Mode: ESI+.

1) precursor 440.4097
86.0964 44 C5H12N+
87.1000 9
100.0807 9
105.0753 8
109.1020 11 C8H13+
110.1081 8
123.1312 7
132.1031 100 C6H14NO2+
133.1020 8 C10H13+
135.1110 8
157.1001 9 C12H13+
174.1523 9
178.0650 8
184.8853 7
189.1669 8
224.0996 8
295.1742 6
309.3288 7
331.1243 9
367.2210 7
372.1745 7
380.3528 6 C24H46NO2+ (loss of C3H8O)
-> C27H54NO3+; most likely C27H53NO3 as [M+H]+. No structure assigned. Class: Carboxylic acids and derivatives. Confidence 0.87. It comes off at 631 s.
Ranked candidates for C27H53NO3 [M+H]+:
2-(henicosanoylamino)-4-methylpentanoic acid, CCCCCCCCCCCCCCCCCCCCC(=O)NC(CC(C)C)C(=O)O (in silico) 0.10
something else 0.90

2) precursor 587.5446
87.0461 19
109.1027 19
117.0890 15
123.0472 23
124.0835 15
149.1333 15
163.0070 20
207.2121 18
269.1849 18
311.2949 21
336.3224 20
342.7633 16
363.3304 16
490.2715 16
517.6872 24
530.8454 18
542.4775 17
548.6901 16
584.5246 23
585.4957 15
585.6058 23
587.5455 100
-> Tentative composition C36H72N2NaO2+. This ion alone may not settle the call. Much of the strong signal is not assigned to this ion. It comes off at 660 s.

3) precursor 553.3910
123.1205 9
151.1532 11
174.1534 9
177.0959 10 C8H17O2S+
196.0586 10
197.2377 10
254.2827 10
266.2801 10
270.1874 64
271.1870 21 C13H28NaO4+
283.2711 9
284.2957 10
284.3205 9
286.1785 17
313.1821 100
314.1899 19
315.2063 9
424.3210 9
445.4193 9
550.6365 18
551.6309 15
553.3871 17 C30H58NaO5S+ (precursor)
-> Tentative composition C30H58NaO5S+. This scan alone may not settle the call. Confidence 0.69. It comes off at 653 s.
Ranked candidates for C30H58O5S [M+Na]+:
Didodecyl 3,3'-sulphinylbispropionate, CCCCCCCCCCCCOC(=O)CC[S+]([O-])CCC(=O)OCCCCCCCCCCCC 0.24
something else 0.76

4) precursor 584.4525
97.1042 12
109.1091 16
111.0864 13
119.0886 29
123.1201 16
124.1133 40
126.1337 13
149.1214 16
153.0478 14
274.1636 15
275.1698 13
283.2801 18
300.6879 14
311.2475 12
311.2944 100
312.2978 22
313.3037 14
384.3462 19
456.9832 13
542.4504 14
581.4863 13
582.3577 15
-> Tentative composition C33H62NO7+. Much of the strong signal is not assigned to this ion. It comes off at 652 s.

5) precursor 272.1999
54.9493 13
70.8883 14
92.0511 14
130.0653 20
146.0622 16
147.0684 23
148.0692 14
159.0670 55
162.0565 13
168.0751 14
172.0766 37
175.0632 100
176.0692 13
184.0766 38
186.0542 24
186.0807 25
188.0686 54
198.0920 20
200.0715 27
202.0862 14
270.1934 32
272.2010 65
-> Small ions: 130.0653 C9H8N+. No confident formula. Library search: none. It comes off at 656 s.

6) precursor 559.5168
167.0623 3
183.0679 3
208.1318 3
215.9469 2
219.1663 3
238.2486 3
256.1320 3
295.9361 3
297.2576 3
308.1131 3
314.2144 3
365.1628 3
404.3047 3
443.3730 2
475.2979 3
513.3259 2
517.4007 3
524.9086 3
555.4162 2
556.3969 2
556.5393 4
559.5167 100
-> Composition C34H68N2NaO2+; not identified further. This ion alone may not settle the call. It comes off at 632 s.

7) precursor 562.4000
81.0728 5
251.0461 5 C12H12O4P+
281.2929 18
282.2789 100 C18H36NO+
283.2795 7
299.3051 25
307.1090 7 C16H20O4P+
309.3225 9
310.3098 85 C20H40NO+
311.3168 8
327.3375 26
363.1695 34 C20H28O4P+ (loss of C13H29N)
364.1778 5
419.2317 14 C24H36O4P+ (loss of C9H21N)
420.2365 6
425.3926 6
457.2715 5
475.2971 8 C28H44O4P+ (loss of C5H13N)
559.3788 8
559.5141 8
560.3862 7
560.5133 13
-> Tentative composition C33H57NO4P+. Confidence 0.52. It comes off at 622 s.
Ranked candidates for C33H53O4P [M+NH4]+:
bis(2,4-ditert-butylphenyl) pentyl phosphate, CCCCCOP(=O)(Oc1ccc(C(C)(C)C)cc1C(C)(C)C)Oc1ccc(C(C)(C)C)cc1C(C)(C)C 0.12
something else 0.88

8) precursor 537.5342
270.1875 5
281.2951 16 C18H37N2+
282.2792 100 C18H36NO+
283.2824 18
299.3055 21 C18H39N2O+
300.3106 5
-> [M+H]+ of C34H68N2O2; a weak lead is N-[2-(hexadecanoylamino)ethyl]hexadecanamide, CCCCCCCCCCCCCCCC(=O)NCCNC(=O)CCCCCCCCCCCCCCC or something close to it. Class: Fatty Acyls. Confidence 0.66. It comes off at 642 s.
Ranked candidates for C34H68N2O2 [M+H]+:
N-[2-(hexadecanoylamino)ethyl]hexadecanamide, CCCCCCCCCCCCCCCC(=O)NCCNC(=O)CCCCCCCCCCCCCCC 0.66
something else 0.34

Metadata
Organism listed for the study: Homo sapiens
MS platform: maXis
Preparation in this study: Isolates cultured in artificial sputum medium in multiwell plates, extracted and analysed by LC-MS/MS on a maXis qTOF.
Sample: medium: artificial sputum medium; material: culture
Title: CF Strains ASM Media
